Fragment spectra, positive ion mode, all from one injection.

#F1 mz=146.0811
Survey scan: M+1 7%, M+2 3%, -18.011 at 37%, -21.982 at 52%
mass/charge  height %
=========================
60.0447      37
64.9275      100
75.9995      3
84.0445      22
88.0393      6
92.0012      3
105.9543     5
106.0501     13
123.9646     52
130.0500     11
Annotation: Ion C6H12NO3+, likely [M+H]+ of C6H11NO3; structure open. Some main peaks are unassigned, so the spectrum may be mixed. Retention time: 13.9 min. CE 53.

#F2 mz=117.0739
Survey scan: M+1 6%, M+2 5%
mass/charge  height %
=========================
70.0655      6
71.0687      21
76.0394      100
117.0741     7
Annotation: Likely Proline, O=C(O)C1CCCN1 (C5H9NO2, [M+H]+). Likely class: Carboxylic acids and derivatives. What was isolated is the M+1 isotope of that ion. (p = 0.75). Retention time: 13.9 min. CE 53.

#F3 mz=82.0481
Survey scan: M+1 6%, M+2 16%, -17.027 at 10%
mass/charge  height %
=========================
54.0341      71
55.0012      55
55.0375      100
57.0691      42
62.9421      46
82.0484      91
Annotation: Composition C4H5N2+; not identified further. What was isolated is the M+1 isotope of that ion. Retention time: 14.0 min. CE 53.

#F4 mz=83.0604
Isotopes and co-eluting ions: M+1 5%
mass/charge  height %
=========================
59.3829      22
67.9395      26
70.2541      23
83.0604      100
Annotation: Composition C4H7N2+; not identified further. A better scan would help confirm this. Retention time: 14.0 min. CE 53.

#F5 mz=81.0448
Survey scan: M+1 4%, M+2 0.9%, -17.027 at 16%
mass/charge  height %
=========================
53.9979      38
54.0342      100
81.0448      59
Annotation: Ion C4H5N2+, likely [M+H]+ of C4H4N2; structure open. (p = 0.77). Retention time: 14.0 min. CE 53.
Ranked candidates for C4H4N2 [M+H]+: Pyrimidine, c1cncnc1, p=0.30; Pyrazine, c1cnccn1, p=0.10; Pyridazine, c1ccnnc1, p=0.05; other, p=0.55
Peak formulas, by exact mass: 54.0342 C3H4N+ loss of HCN; 81.0448 precursor

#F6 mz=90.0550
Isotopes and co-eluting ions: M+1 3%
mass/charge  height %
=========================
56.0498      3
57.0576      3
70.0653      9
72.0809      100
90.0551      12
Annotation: Composition C3H8NO2+; not identified further. Some main peaks are unassigned, so the spectrum may be mixed. Retention time: 14.0 min. CE 53.

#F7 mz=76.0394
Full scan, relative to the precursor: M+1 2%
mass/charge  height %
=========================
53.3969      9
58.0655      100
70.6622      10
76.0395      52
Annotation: Ion formula probably C2H6NO2+. A better scan would help confirm this. Some main peaks are unassigned, so the spectrum may be mixed. Retention time: 14.0 min. CE 53.

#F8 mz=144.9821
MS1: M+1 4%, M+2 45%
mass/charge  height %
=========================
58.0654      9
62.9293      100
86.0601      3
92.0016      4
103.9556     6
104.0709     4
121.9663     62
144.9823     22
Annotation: Likely inorganic or metal-containing ion. (p = 0.80). Retention time: 14.0 min. CE 53.

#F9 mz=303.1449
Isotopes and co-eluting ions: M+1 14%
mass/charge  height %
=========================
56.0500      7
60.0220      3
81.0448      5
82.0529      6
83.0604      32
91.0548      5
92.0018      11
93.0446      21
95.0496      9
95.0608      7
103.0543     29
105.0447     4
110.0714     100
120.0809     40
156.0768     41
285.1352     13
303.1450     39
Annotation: Ion C15H19N4O3+, likely [M+H]+ of C15H18N4O3; structure open. Likely class: Carboxylic acids and derivatives. (p = 0.98). Retention time: 14.0 min. CE 53.
Ranked candidates for C15H18N4O3 [M+H]+: Histidinyl-Phenylalanine, NC(Cc1cnc[nH]1)C(=O)NC(Cc1ccccc1)C(=O)O, p=0.24; other, p=0.76
Peak formulas, by exact mass: 56.0500 C3H6N+; 81.0448 C4H5N2+; 83.0604 C4H7N2+; 91.0548 C7H7+; 93.0446 C5H5N2+; 95.0496 C6H7O+; 95.0608 C5H7N2+; 103.0543 C8H7+; 105.0447 C6H5N2+; 110.0714 C5H8N3+; 120.0809 C8H10N+; 156.0768 C6H10N3O2+; 285.1352 C15H17N4O2+ loss of H2O; 303.1450 precursor

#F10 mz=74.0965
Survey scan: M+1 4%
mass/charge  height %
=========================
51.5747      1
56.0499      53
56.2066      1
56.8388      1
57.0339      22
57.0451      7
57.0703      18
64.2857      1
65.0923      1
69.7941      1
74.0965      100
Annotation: Ion formula probably C4H12N+. Retention time: 14.1 min. CE 53.

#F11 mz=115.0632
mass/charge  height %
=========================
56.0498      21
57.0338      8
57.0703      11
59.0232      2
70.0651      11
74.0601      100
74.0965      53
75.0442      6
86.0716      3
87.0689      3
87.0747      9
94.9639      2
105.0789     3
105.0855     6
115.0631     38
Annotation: Fragments with one fitting formula: 75.0442 C3H7O2+, 74.0601 C3H8NO+, 70.0651 C4H8N+, 57.0703 C4H9+, 57.0338 C3H5O+, 56.0498 C3H6N+. The spectrum may be mixed. Retention time: 14.1 min. CE 53.

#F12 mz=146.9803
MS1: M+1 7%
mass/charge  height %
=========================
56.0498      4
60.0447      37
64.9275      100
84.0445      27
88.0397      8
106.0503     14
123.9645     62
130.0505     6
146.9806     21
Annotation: Likely inorganic or metal-containing ion. (p = 0.80). Retention time: 14.1 min. CE 53.

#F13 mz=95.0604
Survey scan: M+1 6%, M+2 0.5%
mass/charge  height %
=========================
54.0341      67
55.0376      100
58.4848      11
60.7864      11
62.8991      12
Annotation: Ion formula probably C5H7N2+. Some main peaks are unassigned, so the spectrum may be mixed. Retention time: 14.1 min. CE 53.

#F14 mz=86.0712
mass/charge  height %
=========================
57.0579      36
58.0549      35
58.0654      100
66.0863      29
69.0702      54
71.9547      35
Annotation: Ion C3H8N3+, likely [M+H]+ of C3H7N3; structure open. The spectrum may be mixed. Retention time: 14.1 min. CE 53.

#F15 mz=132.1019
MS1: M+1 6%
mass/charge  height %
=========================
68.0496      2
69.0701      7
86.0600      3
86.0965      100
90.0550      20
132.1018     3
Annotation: Tentatively Leucine, CC(C)CC(N)C(=O)O or a related isomer (C6H13NO2, [M+H]+). Likely class: Carboxylic acids and derivatives. (p = 0.55). Retention time: 14.1 min. CE 53.
Ranked candidates for C6H13NO2 [M+H]+: Leucine, CC(C)CC(N)C(=O)O, p=0.55; Isoleucine, CCC(C)C(N)C(=O)O, p=0.06; other, p=0.39
Peak formulas, by exact mass: 69.0701 C5H9+ loss of CH5NO2; 86.0965 C5H12N+ loss of CH2O2; 90.0550 C3H8NO2+ loss of C3H6; 132.1018 precursor

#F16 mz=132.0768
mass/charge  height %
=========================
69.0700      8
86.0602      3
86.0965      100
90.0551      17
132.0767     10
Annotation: Composition C4H10N3O2+; not identified further. Some main peaks are unassigned, so the spectrum may be mixed. The spectrum may be mixed. Retention time: 14.1 min. CE 53.

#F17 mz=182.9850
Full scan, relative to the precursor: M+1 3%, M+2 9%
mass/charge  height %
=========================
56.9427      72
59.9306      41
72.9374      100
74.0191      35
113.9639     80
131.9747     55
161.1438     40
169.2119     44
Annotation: Likely inorganic or metal-containing ion. (p = 0.80). Retention time: 14.1 min. CE 53.

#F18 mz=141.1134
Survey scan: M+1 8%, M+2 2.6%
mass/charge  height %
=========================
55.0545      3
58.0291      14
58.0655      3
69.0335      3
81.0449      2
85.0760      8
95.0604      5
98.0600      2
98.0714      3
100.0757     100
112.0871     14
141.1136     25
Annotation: Composition C6H13N4+; not identified further. Retention time: 14.1 min. CE 53.

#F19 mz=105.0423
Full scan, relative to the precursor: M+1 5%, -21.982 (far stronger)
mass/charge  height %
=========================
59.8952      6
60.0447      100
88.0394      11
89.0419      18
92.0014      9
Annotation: Composition C4H6N2Na+; not identified further. This ion alone may not settle the call. Some main peaks are unassigned, so the spectrum may be mixed. Retention time: 14.1 min. CE 53.

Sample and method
Acquired on: Thermo Q Exactive Orbitrap
Sample: run type: pooled QC; treatment group: Quality Control; chromatography: HILIC; Merck SeQuant ZIC-HILIC (150 x 2.1 mm, 5 µm); sample source: Quality Control; material: Duodenum
Study: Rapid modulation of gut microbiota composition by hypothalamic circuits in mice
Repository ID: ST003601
